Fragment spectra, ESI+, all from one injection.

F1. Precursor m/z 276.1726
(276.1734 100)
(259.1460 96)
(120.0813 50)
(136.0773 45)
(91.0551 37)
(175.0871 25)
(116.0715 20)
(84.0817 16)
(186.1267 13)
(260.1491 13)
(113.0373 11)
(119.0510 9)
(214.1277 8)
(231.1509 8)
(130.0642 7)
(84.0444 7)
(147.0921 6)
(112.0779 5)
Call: Precursor loses NH3 to 259.1460. Fragments with one fitting formula: 116.0715 C5H10NO2+, 84.0817 C5H10N+, 84.0444 C4H6NO+. Formula: undetermined. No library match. Retention time: 44 s.

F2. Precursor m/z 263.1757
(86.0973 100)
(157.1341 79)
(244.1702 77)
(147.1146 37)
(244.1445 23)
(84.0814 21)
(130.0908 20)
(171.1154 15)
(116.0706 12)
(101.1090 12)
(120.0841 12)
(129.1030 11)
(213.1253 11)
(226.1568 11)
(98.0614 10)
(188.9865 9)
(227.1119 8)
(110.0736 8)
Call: Ion formula probably C15H23N2O2+. A better scan would help confirm this. Retention time: 44 s.
Fragment ions: 84.0814: C5H10N+; 86.0973: C5H12N+; 98.0614: C5H8NO+; 116.0706: C5H10NO2+; 129.1030: C6H13N2O+; 157.1341: C8H17N2O+; 171.1154: C13H15+

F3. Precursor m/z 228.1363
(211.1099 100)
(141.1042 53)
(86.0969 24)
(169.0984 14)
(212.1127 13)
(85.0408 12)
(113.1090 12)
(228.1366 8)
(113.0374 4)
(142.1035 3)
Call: The ion is C10H18N3O3+. A better scan would help confirm this. Retention time: 45 s.

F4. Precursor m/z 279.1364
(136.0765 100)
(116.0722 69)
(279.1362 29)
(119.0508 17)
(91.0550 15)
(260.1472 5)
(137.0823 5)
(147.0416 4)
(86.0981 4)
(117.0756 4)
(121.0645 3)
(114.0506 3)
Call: Likely tyrosyl-proline, NC(Cc1ccc(O)cc1)C(=O)N1CCCC1C(=O)O or a close isomer (C14H18N2O4, [M+H]+). Retention time: 45 s.
Fragment ions: 91.0550: C7H7+; 136.0765: C8H10NO+; 279.1362: C14H19N2O4+ precursor
Possible structures for C14H18N2O4 [M+H]+ (probability): tyrosyl-proline, NC(Cc1ccc(O)cc1)C(=O)N1CCCC1C(=O)O 77%; none of these 23%

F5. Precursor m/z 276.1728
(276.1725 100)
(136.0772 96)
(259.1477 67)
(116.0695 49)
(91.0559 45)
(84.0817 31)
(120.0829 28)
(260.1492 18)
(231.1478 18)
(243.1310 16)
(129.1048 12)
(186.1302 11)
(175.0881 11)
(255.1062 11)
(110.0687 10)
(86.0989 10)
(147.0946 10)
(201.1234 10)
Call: Ion formula probably C15H22N3O2+. A better scan would help confirm this. Retention time: 45 s.

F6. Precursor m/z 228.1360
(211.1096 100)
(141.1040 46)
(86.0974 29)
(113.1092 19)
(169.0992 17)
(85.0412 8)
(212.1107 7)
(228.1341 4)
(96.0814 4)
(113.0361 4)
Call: The ion is C10H18N3O3+. A better scan would help confirm this. Retention time: 46 s.

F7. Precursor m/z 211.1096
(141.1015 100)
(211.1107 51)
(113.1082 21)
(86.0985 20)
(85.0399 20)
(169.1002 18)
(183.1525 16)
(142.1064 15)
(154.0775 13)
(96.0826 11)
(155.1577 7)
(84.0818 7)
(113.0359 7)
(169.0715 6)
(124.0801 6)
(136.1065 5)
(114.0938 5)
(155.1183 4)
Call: Fragments with one fitting formula: 113.1082 C6H13N2+, 85.0399 C3H5N2O+, 84.0818 C5H10N+. Formula: undetermined. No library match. Retention time: 46 s.

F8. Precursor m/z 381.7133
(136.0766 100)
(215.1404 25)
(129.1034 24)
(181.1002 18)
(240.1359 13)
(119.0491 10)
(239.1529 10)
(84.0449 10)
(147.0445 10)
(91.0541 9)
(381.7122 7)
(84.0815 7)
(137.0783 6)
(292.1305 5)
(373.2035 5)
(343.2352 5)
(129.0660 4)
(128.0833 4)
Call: Fragments with one fitting formula: 129.1034 C6H13N2O+, 84.0815 C5H10N+, 84.0449 C4H6NO+. Formula: undetermined. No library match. Retention time: 47 s.

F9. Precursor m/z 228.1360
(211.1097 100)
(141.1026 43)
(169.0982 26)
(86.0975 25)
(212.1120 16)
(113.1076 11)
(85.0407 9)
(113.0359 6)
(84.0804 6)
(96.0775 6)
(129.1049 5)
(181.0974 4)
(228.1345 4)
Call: Likely formula C10H17N3O3 ([M+H]+, ion C10H18N3O3+). Retention time: 48 s.

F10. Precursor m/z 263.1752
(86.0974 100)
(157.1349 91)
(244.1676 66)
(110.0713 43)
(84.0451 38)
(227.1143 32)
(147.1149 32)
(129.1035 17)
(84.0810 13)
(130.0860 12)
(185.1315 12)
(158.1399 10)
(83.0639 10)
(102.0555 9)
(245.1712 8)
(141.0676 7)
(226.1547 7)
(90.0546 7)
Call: Ion formula probably C15H23N2O2+. A better scan would help confirm this. Retention time: 48 s.
Fragment ions: 84.0451: C4H6NO+; 84.0810: C5H10N+; 86.0974: C5H12N+; 90.0546: C3H8NO2+; 102.0555: C4H8NO2+; 129.1035: C6H13N2O+; 130.0860: C6H12NO2+; 147.1149: C11H15+; 185.1315: C14H17+

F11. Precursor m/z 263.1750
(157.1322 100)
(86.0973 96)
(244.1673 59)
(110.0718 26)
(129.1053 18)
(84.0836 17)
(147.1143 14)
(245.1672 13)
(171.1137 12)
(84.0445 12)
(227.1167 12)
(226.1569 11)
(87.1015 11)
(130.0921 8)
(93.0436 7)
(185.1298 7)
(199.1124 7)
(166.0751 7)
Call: Ion formula probably C15H23N2O2+. A better scan would help confirm this. Retention time: 48 s.
Fragment ions: 84.0445: C4H6NO+; 86.0973: C5H12N+; 93.0436: C5H5N2+; 157.1322: C8H17N2O+; 171.1137: C8H15N2O2+; 185.1298: C9H17N2O2+; 199.1124: C14H15O+

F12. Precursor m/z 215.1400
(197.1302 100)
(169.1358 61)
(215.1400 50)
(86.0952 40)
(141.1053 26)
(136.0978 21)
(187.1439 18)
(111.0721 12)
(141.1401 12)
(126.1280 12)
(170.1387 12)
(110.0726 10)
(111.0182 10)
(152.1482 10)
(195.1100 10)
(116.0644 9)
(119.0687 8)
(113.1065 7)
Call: The ion is C10H19N2O3+. A better scan would help confirm this. Retention time: 49 s.

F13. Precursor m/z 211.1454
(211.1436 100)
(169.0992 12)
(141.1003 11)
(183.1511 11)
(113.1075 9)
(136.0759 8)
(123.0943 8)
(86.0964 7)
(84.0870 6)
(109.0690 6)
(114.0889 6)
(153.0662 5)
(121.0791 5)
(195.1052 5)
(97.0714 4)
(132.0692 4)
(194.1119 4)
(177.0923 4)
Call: The ion is C11H19N2O2+. A better scan would help confirm this. Retention time: 49 s.

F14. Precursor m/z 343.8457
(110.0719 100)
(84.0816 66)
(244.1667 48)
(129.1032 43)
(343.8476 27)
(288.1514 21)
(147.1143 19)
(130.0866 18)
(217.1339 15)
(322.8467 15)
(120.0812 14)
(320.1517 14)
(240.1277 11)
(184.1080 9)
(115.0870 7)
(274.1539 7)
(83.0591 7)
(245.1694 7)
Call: Fragments with one fitting formula: 129.1032 C6H13N2O+, 120.0812 C8H10N+, 115.0870 C5H11N2O+, 84.0816 C5H10N+. Formula: undetermined. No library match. Retention time: 50 s.

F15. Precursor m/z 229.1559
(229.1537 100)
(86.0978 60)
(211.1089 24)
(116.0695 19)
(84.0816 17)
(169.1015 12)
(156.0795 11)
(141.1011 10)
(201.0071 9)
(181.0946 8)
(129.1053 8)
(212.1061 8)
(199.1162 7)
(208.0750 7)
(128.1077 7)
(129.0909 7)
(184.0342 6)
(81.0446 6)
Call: Ion formula probably C11H21N2O3+. Retention time: 50 s.
Fragment ions: 81.0446: C4H5N2+; 84.0816: C5H10N+; 86.0978: C5H12N+; 116.0695: C5H10NO2+; 128.1077: C7H14NO+; 129.0909: C7H13O2+; 141.1011: C7H13N2O+; 229.1537: C11H21N2O3+ precursor

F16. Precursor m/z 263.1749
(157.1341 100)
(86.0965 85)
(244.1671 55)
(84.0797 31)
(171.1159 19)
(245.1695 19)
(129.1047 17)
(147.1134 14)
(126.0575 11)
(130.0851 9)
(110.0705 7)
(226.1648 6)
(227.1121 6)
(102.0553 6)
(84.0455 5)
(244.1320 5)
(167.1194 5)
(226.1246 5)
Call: Ion formula probably C15H23N2O2+. A better scan would help confirm this. Retention time: 51 s.
Fragment ions: 84.0455: C4H6NO+; 84.0797: C5H10N+; 86.0965: C5H12N+; 102.0553: C4H8NO2+; 130.0851: C6H12NO2+; 147.1134: C6H15N2O2+; 157.1341: C8H17N2O+; 171.1159: C13H15+

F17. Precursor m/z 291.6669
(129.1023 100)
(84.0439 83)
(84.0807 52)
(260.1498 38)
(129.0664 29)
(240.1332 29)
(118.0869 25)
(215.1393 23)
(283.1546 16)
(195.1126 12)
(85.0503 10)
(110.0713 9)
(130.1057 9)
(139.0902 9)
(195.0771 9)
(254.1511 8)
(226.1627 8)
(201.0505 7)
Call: Fragments with one fitting formula: 84.0807 C5H10N+. Formula: undetermined. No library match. Retention time: 51 s.

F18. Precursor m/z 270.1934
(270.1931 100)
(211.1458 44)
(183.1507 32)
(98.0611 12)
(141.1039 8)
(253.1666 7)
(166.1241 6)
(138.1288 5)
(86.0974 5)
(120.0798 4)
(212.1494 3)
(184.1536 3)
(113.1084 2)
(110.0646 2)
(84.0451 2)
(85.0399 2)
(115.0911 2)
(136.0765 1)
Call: Likely formula C12H23N5O2 ([M+H]+, ion C12H24N5O2+). Retention time: 54 s.

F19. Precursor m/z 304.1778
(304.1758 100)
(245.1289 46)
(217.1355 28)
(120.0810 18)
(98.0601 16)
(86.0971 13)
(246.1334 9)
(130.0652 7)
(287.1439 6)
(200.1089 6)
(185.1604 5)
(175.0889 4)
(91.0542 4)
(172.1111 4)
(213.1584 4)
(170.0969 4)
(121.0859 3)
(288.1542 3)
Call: Likely N=C(N)NCCCC1NC(=O)C(Cc2ccccc2)NC1=O or a close isomer (C15H21N5O2, [M+H]+). Retention time: 55 s.
Fragment ions: 86.0971: C5H12N+; 91.0542: C7H7+; 98.0601: C5H8NO+; 120.0810: C8H10N+; 130.0652: C9H8N+; 170.0969: C12H12N+; 172.1111: C12H14N+; 245.1289: C14H17N2O2+; 304.1758: C15H22N5O2+ precursor
Possible structures for C15H21N5O2 [M+H]+ (probability): N=C(N)NCCCC1NC(=O)C(Cc2ccccc2)NC1=O 76%; none of these 24%

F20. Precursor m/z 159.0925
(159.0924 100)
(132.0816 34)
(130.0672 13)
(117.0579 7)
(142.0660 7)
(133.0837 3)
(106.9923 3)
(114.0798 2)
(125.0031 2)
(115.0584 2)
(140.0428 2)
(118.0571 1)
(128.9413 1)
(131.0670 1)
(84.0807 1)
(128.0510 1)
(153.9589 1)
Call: The ion is C10H11N2+. A better scan would help confirm this. Retention time: 57 s.
Fragment ions: 132.0816: C9H10N+; 142.0660: C10H8N+; 159.0924: C10H11N2+ precursor
Possible structures (probability): 1,2,3,4-tetrahydropyrrolo[2,3-b]indole, c1ccc2c3c([nH]c2c1)NCC3 as [M+H]+ 17%; 2-amino-1-(1H-indol-3-yl)ethanol, NCC(O)c1c[nH]c2ccccc12 as [M+H-H2O]+ 3%; none of these 80%

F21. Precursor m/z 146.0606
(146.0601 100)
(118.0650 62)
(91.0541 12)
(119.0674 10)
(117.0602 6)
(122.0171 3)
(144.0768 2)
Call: The ion is C9H8NO+. A better scan would help confirm this. Retention time: 58 s.
Fragment ions: 91.0541: C7H7+; 118.0650: C8H8N+; 146.0601: C9H8NO+ precursor

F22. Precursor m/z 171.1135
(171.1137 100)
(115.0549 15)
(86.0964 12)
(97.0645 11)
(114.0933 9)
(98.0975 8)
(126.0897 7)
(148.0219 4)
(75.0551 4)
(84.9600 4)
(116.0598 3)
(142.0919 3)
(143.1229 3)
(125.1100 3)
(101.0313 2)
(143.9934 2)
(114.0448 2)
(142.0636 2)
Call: The ion is C8H15N2O2+. A better scan would help confirm this. Retention time: 58 s.

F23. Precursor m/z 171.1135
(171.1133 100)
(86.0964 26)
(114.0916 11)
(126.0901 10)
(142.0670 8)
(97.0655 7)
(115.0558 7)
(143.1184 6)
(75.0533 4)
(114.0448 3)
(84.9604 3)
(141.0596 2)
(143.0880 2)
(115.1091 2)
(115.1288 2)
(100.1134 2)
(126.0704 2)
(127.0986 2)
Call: Likely formula C8H14N2O2 ([M+H]+, ion C8H15N2O2+). Class: Carboxylic acids and derivatives. A better scan would help confirm this. Retention time: 59 s.
Fragment ions: 86.0964: C5H12N+; 97.0655: C6H9O+; 100.1134: C6H14N+; 114.0916: C6H12NO+; 126.0901: C7H12NO+; 143.1184: C7H15N2O+; 171.1133: C8H15N2O2+ precursor
Possible structures for C8H14N2O2 [M+H]+ (probability): CCC(C)C1NC(=O)CNC1=O 18%; 3-(2-methylpropyl)piperazine-2,5-dione, CC(C)CC1NC(=O)CNC1=O 8%; 3,3-diethylpiperazine-2,5-dione, CCC1(CC)NC(=O)CNC1=O 5%; none of these 69%

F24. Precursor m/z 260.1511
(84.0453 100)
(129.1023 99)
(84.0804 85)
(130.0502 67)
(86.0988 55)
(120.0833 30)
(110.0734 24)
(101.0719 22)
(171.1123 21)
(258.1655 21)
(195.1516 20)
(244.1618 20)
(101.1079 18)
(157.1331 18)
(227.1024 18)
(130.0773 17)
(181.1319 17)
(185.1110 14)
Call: Ion formula probably C12H22NO5+. This spectrum alone may not be enough to confirm it. Much of the strong signal is not assigned to this ion. Retention time: 59 s.

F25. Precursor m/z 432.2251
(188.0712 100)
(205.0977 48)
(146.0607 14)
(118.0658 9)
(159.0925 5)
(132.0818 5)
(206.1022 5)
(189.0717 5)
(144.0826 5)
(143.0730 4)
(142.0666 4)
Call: Tentatively CC(C)CC(NC(=O)C(N)CC(N)=O)C(=O)NC(Cc1c[nH]c2ccccc12)C(=O)O or a related isomer (C21H29N5O5, [M+H]+). Retention time: 59 s.
Fragment ions: 118.0658: C8H8N+; 132.0818: C9H10N+; 146.0607: C9H8NO+; 159.0925: C10H11N2+; 188.0712: C11H10NO2+; 205.0977: C11H13N2O2+
Possible structures for C21H29N5O5 [M+H]+ (probability): CC(C)CC(NC(=O)C(N)CC(N)=O)C(=O)NC(Cc1c[nH]c2ccccc12)C(=O)O 23%; CCC(C)C(NC(=O)C(N)CC(N)=O)C(=O)NC(Cc1c[nH]c2ccccc12)C(=O)O 7%; none of these 70%

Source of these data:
Source given for the study: Escherichia coli
Acquired on: maXis 4G
This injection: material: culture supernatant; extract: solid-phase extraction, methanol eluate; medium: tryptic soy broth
Project: AMG Bloom Attack
